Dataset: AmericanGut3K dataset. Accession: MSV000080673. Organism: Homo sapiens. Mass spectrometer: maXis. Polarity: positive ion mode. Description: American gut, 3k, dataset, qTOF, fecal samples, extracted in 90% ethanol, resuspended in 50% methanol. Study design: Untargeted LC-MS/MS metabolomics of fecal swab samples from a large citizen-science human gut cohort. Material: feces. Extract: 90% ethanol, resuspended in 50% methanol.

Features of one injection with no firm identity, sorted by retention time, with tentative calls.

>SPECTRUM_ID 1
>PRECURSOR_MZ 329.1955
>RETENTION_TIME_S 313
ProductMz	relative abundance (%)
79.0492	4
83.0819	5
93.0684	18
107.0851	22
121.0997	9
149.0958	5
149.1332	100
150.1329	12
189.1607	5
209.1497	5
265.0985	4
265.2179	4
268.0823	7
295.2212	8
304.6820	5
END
Ion formula C17H29O6+; adduct and structure open. A better scan would help confirm this.

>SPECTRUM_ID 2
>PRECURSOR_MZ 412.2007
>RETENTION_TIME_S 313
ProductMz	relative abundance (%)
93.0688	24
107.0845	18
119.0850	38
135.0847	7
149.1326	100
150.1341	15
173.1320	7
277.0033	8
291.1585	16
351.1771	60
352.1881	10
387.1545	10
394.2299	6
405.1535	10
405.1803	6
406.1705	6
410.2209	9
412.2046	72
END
Best ion formula, uncertain: C19H32NaO8+. What was isolated is the M+1 isotope of that ion. (p = 0.56)

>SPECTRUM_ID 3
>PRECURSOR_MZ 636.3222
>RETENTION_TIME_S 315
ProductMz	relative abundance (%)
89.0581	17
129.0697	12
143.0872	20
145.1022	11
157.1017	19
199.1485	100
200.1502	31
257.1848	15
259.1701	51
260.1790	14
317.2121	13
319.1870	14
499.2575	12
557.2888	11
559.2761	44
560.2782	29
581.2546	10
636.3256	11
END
By mass alone: 157.1017 C12H13+, 129.0697 C10H9+.

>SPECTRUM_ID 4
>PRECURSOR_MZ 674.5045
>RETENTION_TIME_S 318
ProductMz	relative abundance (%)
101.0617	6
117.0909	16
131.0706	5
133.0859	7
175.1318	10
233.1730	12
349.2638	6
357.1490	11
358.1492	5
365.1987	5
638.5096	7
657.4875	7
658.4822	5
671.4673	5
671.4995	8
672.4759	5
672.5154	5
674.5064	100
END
Ion formula C33H72NO12+; adduct and structure open. A better scan would help confirm this.

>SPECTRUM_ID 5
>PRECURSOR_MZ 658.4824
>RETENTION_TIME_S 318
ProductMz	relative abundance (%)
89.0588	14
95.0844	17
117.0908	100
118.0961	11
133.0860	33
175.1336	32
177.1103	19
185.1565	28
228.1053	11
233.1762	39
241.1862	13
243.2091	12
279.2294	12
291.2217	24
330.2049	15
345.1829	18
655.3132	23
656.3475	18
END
By mass alone: 89.0588 C4H9O2+.

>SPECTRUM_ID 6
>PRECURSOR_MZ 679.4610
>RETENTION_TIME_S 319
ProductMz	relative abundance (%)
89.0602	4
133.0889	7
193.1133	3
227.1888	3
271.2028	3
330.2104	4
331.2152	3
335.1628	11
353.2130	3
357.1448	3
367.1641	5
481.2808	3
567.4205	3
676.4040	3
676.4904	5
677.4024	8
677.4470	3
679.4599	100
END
Ion formula C33H68NaO12+; adduct and structure open. This ion alone may not settle the call.

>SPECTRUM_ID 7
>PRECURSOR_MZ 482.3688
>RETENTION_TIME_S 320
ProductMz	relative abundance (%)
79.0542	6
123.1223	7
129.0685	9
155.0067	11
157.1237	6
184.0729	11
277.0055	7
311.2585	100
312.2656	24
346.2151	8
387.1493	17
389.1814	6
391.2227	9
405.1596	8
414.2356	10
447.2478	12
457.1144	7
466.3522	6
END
Best ion formula, uncertain: C24H52NO8+. A better scan would help confirm this. Much of the strong signal is not assigned to this ion.

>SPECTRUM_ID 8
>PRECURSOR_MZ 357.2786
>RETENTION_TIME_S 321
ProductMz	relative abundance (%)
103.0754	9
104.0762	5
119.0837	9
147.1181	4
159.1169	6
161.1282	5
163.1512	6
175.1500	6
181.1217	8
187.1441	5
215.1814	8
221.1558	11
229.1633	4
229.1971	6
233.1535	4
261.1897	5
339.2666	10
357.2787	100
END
Ion formula C24H37O2+; adduct and structure open.

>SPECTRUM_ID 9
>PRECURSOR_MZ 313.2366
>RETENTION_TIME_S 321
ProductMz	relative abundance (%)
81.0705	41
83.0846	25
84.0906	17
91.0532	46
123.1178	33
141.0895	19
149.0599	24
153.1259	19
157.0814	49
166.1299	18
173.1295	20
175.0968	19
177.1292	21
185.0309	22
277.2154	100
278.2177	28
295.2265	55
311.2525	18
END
Ion C18H33O4+, likely [M+H]+ of C18H32O4; structure open.

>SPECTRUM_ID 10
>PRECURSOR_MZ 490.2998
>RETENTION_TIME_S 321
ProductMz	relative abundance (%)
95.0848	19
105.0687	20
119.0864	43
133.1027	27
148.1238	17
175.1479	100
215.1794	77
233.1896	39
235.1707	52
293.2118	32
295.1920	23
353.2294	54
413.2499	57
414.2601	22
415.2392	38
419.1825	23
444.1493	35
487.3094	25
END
Best ion formula, uncertain: C24H44NO9+. A better scan would help confirm this. (p = 0.75).
Peak formulas, by exact mass: m/z 95.0848 C7H11+ | m/z 105.0687 C8H9+ | m/z 148.1238 C11H16+• | m/z 175.1479 C13H19+ | m/z 215.1794 C16H23+ | m/z 233.1896 C16H25O+ | m/z 293.2118 C18H29O3+ | m/z 353.2294 C20H33O5+ | m/z 413.2499 C22H37O7+ (loss of C2H7NO2) | m/z 414.2601 C22H38O7+•

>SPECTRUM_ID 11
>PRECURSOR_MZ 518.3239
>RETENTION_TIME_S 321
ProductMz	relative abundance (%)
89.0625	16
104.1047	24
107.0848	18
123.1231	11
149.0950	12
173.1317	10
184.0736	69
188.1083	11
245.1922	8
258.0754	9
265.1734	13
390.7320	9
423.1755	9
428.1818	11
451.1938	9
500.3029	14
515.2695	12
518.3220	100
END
Tentatively the lipid LPC 18:3 (C26H48NO7P, [M+H]+).

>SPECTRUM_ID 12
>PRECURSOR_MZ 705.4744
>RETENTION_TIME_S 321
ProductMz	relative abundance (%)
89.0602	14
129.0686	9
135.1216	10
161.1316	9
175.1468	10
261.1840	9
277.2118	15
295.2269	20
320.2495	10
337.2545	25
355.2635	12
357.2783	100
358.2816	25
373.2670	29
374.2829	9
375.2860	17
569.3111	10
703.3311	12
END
By mass alone: 161.1316 C12H17+, 89.0602 C4H9O2+.

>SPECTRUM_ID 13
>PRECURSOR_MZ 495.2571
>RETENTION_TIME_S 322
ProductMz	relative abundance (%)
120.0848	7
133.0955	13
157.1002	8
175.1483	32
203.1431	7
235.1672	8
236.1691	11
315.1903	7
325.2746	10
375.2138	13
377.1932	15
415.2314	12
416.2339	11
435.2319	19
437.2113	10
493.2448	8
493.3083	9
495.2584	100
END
Best ion formula, uncertain: C24H40NaO9+. A better scan would help confirm this. (p = 0.80).
Peak formulas, by exact mass: m/z 157.1002 C12H13+ | m/z 175.1483 C13H19+ | m/z 203.1431 C14H19O+ | m/z 325.2746 C20H37O3+ | m/z 435.2319 C22H36NaO7+ (loss of C2H4O2) | m/z 437.2113 C21H34NaO8+ (loss of C3H6O) | m/z 495.2584 precursor

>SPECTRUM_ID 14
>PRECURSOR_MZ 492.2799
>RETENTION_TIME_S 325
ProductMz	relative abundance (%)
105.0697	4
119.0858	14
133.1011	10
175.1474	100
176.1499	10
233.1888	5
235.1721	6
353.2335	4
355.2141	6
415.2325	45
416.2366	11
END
Ion C23H42NO10+, likely [M+NH4]+ of C23H38O10; structure open. (p = 0.85).
Possible structures for C23H38O10 [M+NH4]+ (probability): (4,6,7,9-tetraacetyloxy-5-propyldecan-2-yl) acetate, CCCC(C(CC(C)OC(C)=O)OC(C)=O)C(OC(C)=O)C(CC(C)OC(C)=O)OC(C)=O, p=9% | CCCC(CC(CC(CC(CC(C)OC(C)=O)OC(C)=O)OC(C)=O)OC(C)=O)OC(C)=O (in silico), p=5% | other, p=86%
Peak formulas, by exact mass: m/z 105.0697 C8H9+ | m/z 119.0858 C9H11+ | m/z 175.1474 C13H19+ | m/z 233.1888 C16H25O+ | m/z 353.2335 C20H33O5+ | m/z 415.2325 C21H35O8+ (loss of C2H7NO2)

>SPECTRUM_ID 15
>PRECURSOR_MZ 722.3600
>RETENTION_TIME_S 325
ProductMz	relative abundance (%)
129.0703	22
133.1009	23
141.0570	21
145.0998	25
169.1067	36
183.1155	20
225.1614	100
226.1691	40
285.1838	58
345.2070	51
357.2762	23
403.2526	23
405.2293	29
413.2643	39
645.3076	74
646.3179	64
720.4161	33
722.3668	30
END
Best ion formula, uncertain: C33H56NO16+. A better scan would help confirm this.

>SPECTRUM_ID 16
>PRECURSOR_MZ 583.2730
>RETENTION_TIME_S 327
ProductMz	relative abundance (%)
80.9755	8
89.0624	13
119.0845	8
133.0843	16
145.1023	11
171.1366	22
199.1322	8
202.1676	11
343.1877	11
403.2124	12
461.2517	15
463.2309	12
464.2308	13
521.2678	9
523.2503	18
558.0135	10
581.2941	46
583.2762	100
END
Mass differences fit C2H4O2 to 523.2503. By mass alone: 119.0845 C9H11+.

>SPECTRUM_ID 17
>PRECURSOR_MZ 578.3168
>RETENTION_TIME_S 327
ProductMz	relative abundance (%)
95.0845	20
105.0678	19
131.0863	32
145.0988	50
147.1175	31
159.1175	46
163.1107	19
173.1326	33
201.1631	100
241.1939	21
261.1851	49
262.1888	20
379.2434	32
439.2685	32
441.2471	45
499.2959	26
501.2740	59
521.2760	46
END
Best ion formula, uncertain: C27H48NO12+. (p = 0.82).
Peak formulas, by exact mass: m/z 95.0845 C7H11+ | m/z 131.0863 C10H11+ | m/z 147.1175 C11H15+ | m/z 159.1175 C12H15+ | m/z 163.1107 C11H15O+ | m/z 173.1326 C13H17+ | m/z 201.1631 C15H21+ | m/z 241.1939 C18H25+ | m/z 261.1851 C17H25O2+ | m/z 439.2685 C24H39O7+ | m/z 441.2471 C23H37O8+

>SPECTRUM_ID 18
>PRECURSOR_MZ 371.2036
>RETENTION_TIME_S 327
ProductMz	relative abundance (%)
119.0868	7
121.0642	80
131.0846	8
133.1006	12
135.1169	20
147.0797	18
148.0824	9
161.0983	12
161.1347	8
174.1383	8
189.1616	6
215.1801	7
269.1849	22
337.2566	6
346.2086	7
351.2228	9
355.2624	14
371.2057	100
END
By mass alone: 135.1169 C10H15+, 131.0846 C10H11+.

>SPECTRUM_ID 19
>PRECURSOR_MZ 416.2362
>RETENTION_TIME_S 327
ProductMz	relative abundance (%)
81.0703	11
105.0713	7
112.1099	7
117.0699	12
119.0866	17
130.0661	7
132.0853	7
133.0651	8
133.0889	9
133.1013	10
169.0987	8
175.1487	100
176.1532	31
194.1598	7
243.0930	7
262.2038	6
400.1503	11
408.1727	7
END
Ion C23H34N3O2S+, likely [M+H]+ of C23H33N3O2S; structure open. A better scan would help confirm this. (p = 0.76).
Possible structures for C23H33N3O2S [M+H]+ (probability): Cc1cc(C(C)(C)C)cc(C)c1CN1CCN(c2ccc(S(N)(=O)=O)cc2)CC1, p=11% | other, p=89%
Peak formulas, by exact mass: m/z 81.0703 C6H9+ | m/z 117.0699 C9H9+ | m/z 133.0651 C9H9O+ | m/z 175.1487 C13H19+ | m/z 243.0930 C14H15N2S+

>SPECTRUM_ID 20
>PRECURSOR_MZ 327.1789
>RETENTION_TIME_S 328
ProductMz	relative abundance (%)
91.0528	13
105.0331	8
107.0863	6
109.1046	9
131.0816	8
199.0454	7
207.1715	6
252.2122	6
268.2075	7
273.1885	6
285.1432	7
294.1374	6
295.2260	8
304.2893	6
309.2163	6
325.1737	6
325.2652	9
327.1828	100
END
By mass alone: 107.0863 C8H11+.

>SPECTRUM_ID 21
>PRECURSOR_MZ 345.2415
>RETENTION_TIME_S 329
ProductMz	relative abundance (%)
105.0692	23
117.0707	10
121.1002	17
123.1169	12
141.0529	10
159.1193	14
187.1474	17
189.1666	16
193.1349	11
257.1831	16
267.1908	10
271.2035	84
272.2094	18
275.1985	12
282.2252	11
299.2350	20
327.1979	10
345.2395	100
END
Best ion formula, uncertain: C22H33O3+. (p = 0.84).
Possible structures for C22H32O3 [M+H]+ (probability): 17beta-hydroxy-5alpha-androst-1-en-3-one propionate, CCC(=O)OC1CCC2C3CCC4CC(=O)C=CC4(C)C3CCC12C, p=9% | CCC(=O)OC1CC(=O)C=C2CCC3C4CCCC4(C)CCC3C21C, p=5% | Testosterone propionate, CCC(=O)OC1CCC2C3CC=C4CC(=O)CCC4(C)C3CCC12C, p=5% | other, p=81%
Peak formulas, by exact mass: m/z 105.0692 C8H9+ | m/z 121.1002 C9H13+ | m/z 123.1169 C9H15+ | m/z 187.1474 C14H19+ | m/z 271.2035 C19H27O+ (loss of C3H6O2) | m/z 275.1985 C18H27O2+ (loss of C4H6O) | m/z 299.2350 C21H31O+ (loss of CH2O2) | m/z 345.2395 precursor

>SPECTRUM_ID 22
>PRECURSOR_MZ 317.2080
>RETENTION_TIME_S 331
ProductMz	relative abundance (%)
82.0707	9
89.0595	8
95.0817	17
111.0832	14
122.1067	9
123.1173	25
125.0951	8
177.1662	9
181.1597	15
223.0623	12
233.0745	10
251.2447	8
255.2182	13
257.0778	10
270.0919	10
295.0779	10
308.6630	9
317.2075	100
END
Ion formula C18H30NaO3+; adduct and structure open. This ion alone may not settle the call.

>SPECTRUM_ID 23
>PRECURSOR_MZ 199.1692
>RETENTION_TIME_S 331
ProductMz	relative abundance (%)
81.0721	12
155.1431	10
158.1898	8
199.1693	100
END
Ion C12H23O2+, likely [M+H]+ of C12H22O2; structure open.

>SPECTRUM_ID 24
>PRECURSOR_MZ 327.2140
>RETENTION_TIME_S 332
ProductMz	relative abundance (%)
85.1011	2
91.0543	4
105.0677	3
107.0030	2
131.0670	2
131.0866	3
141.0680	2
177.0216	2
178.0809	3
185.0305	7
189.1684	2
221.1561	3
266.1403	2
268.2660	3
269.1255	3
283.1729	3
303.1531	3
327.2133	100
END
Ion formula C16H32NaO5+; adduct and structure open. This ion alone may not settle the call.

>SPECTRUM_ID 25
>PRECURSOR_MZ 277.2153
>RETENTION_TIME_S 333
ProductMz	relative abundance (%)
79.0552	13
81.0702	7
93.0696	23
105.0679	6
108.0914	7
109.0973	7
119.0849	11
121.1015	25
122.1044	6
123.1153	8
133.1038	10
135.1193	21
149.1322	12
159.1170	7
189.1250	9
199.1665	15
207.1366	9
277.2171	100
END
Ion formula C18H29O2+; adduct and structure open. A better scan would help confirm this.
